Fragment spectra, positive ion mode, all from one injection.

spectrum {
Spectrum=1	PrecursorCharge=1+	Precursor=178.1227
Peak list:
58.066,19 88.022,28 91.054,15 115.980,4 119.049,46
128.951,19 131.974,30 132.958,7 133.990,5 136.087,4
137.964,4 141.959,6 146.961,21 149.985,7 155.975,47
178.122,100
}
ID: Ion formula C11H16NO+; adduct and structure open. tR 328 s.

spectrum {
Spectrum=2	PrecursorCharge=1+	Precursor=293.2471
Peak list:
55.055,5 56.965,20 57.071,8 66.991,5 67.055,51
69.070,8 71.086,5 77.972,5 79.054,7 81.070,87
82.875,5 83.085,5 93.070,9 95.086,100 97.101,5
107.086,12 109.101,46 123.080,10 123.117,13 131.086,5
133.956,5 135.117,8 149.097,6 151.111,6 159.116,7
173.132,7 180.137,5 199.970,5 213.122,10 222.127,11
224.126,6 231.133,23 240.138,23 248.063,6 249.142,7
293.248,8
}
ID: A weak lead: FA 18:3 methyl ester, C19H32O2, [M+H]+. Confidence 0.64. tR 330 s.
Peak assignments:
- m/z 55.055 C4H7+
- m/z 57.071 C4H9+
- m/z 67.055 C5H7+
- m/z 69.070 C5H9+
- m/z 71.086 C5H11+
- m/z 79.054 C6H7+
- m/z 81.070 C6H9+
- m/z 83.085 C6H11+
- m/z 93.070 C7H9+
- m/z 95.086 C7H11+
- m/z 97.101 C7H13+
- m/z 107.086 C8H11+
- m/z 109.101 C8H13+
- m/z 123.080 C8H11O+
- m/z 123.117 C9H15+
- m/z 131.086 C10H11+
- m/z 135.117 C10H15+
- m/z 149.097 C10H13O+
- m/z 151.111 C10H15O+
- m/z 159.116 C12H15+
- m/z 293.248 C19H33O2+ precursor

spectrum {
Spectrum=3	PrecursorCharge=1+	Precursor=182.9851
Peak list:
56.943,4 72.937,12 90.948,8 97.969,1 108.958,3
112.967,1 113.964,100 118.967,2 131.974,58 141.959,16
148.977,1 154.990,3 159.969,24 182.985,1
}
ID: Likely inorganic or metal-containing ion. Confidence 0.80. tR 330 s.

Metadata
Species: Rattus norvegicus
MS platform: maXis
Study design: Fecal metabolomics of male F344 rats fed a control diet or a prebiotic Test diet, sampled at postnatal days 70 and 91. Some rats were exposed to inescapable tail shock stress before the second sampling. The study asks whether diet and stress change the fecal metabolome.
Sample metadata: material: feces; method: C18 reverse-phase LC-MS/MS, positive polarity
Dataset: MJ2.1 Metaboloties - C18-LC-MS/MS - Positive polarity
